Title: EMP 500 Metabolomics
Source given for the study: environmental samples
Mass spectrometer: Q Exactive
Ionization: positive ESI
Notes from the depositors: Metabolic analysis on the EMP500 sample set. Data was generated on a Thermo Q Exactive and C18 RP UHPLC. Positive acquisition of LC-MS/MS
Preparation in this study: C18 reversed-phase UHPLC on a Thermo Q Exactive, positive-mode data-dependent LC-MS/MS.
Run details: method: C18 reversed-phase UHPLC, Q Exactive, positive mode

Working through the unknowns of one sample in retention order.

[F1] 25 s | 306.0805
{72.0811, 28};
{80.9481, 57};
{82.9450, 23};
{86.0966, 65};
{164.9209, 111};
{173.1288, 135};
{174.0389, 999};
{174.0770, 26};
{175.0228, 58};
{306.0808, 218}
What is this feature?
[M+Na]+ of C10H13N5O5; probably Guanosine, Nc1nc2c(ncn2C2OC(CO)C(O)C2O)c(=O)[nH]1 or a near isomer. Class: Purine nucleosides. (p = 0.70).
Possible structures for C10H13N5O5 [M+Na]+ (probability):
  Guanosine, Nc1nc2c(ncn2C2OC(CO)C(O)C2O)c(=O)[nH]1, p=0.36
  something else, p=0.64
Peak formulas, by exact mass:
  174.0389 C5H5N5NaO+
  175.0228 C5H4N4NaO2+
  306.0808 precursor

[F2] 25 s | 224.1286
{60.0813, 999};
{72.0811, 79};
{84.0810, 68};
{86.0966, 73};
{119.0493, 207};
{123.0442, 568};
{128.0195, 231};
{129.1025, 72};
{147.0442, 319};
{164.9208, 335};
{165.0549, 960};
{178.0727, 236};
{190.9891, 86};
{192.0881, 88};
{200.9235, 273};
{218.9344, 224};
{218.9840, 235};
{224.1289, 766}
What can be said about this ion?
Ion formula probably C12H18NO3+. (p = 0.83).
Peak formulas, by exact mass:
  60.0813 C3H10N+
  72.0811 C4H10N+
  84.0810 C5H10N+
  86.0966 C5H12N+
  119.0493 C8H7O+
  123.0442 C7H7O2+
  147.0442 C9H7O2+
  165.0549 C9H9O3+
  224.1289 precursor

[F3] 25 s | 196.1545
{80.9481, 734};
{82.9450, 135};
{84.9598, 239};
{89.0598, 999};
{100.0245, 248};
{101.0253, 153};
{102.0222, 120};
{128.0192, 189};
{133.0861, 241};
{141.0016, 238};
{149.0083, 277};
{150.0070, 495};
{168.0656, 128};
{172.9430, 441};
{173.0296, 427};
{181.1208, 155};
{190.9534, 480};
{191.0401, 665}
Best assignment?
The ion is C8H22NO4+. This scan alone may not settle the call. Much of the strong signal is not assigned to this ion.
